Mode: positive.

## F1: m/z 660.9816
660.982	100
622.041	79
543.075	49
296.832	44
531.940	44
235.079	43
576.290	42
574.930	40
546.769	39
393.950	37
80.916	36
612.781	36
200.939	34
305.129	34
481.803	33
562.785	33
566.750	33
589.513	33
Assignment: Likely inorganic or metal-containing ion. Retention time: 0.9 min.

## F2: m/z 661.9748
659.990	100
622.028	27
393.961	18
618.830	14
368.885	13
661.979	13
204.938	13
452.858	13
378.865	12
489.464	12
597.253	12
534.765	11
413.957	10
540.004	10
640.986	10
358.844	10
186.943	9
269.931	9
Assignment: Likely inorganic or metal-containing ion. Retention time: 1.0 min.

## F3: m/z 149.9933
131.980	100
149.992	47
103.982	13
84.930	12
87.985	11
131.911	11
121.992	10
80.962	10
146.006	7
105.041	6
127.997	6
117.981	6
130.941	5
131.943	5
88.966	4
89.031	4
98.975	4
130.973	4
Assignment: Likely inorganic or metal-containing ion. Retention time: 1.1 min.

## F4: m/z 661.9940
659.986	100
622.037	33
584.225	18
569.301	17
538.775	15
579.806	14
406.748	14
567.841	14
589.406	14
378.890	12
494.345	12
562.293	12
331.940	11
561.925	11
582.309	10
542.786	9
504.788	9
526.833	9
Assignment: Likely inorganic or metal-containing ion. Retention time: 1.1 min.

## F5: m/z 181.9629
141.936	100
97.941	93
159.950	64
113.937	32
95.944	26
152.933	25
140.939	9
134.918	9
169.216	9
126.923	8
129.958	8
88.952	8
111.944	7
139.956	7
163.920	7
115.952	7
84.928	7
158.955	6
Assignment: Likely inorganic or metal-containing ion. Retention time: 1.3 min.

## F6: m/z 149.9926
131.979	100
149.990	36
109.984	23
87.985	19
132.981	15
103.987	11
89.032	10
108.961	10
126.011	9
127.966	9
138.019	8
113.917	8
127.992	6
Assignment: Likely inorganic or metal-containing ion. Retention time: 1.4 min.

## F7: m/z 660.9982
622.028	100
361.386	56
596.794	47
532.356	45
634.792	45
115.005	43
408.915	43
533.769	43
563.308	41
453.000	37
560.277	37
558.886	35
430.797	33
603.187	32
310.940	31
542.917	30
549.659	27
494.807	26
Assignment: Likely inorganic or metal-containing ion. Retention time: 1.4 min.

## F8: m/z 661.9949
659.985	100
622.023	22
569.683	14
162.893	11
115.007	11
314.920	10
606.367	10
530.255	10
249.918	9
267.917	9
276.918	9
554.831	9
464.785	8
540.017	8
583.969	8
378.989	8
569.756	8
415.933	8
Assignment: Likely inorganic or metal-containing ion. Retention time: 1.5 min.

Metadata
Mass spectrometer: maXis
Run type: blank
Data set: 20200205 FecalKit LCMS Evaluation
